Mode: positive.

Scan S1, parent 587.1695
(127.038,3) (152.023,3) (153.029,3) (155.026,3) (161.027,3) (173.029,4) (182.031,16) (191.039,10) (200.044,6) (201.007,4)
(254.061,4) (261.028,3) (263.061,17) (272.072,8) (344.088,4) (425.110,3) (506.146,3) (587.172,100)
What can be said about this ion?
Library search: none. No formula scored well. Neutral losses: C12H20O10 to 263.061. Retention 2.3 min.

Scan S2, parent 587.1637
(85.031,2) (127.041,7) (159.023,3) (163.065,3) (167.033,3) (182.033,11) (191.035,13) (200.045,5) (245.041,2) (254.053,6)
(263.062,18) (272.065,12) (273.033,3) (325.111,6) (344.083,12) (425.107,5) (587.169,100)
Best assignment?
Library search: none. No formula scored well. Neutral losses: C6H10O5 to 425.107, C12H20O10 to 263.062. Retention 2.0 min.

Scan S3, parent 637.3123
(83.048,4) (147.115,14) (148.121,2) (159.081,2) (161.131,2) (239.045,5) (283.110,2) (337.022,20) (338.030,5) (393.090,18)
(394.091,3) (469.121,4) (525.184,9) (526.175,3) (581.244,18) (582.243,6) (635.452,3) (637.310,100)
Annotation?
Ion C33H51O8P2+, likely [M+H]+ of C33H50O8P2; structure open. A better scan would help confirm this. Retention 18.2 min.
Chance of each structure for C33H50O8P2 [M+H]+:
- CC(C)(C)c1ccc(OP2(=O)OCC3(CO2)COP(=O)(Oc2ccc(C(C)(C)C)cc2C(C)(C)C)OC3)c(C(C)(C)C)c1 (35%)
- none of these (65%)
Peak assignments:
- 83.048 C5H7O+
- 159.081 C11H11O+
- 161.131 C12H17+
- 393.090 C15H23O8P2+
- 469.121 C21H27O8P2+
- 525.184 C25H35O8P2+
- 581.244 C29H43O8P2+ (C4H8 lost)
- 637.310 precursor

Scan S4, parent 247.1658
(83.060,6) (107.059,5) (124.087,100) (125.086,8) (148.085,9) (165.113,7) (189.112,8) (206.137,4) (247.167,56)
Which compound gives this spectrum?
Tentative composition C12H19N6+. Retention 23.4 min.
Peak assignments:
- 83.060 C4H7N2+
- 107.059 C6H7N2+
- 124.087 C6H10N3+
- 165.113 C8H13N4+ (C4H6N2 lost)
- 189.112 C10H13N4+ (C2H6N2 lost)
- 247.167 precursor

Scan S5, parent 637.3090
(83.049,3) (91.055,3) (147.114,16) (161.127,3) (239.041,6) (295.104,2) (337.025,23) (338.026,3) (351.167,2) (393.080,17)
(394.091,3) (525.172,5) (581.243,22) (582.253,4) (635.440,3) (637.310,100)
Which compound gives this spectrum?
Ion C33H51O8P2+, likely [M+H]+ of C33H50O8P2; structure open. Retention 18.3 min.
Chance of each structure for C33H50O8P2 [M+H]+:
- CC(C)(C)c1ccc(OP2(=O)OCC3(CO2)COP(=O)(Oc2ccc(C(C)(C)C)cc2C(C)(C)C)OC3)c(C(C)(C)C)c1 (48%)
- none of these (52%)
Peak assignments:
- 83.049 C5H7O+
- 91.055 C7H7+
- 581.243 C29H43O8P2+ (C4H8 lost)
- 637.310 precursor

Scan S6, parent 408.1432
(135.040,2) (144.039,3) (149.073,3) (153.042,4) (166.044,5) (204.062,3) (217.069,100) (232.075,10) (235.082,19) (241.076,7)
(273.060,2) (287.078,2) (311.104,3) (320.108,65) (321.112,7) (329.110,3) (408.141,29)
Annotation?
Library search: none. Formula candidates: C15H26N3O8S+ 0.10. Retention 6.0 min.

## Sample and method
The study covers: Eurotium cristatum, Cladosporium tenuissimum, Penicillium sp., Penicillium oxalicum
Medium: tea-based medium
Treatment: EGCG bioconversion by fungus
Study: 15 fungal isolates bioconversion EGCG
MassIVE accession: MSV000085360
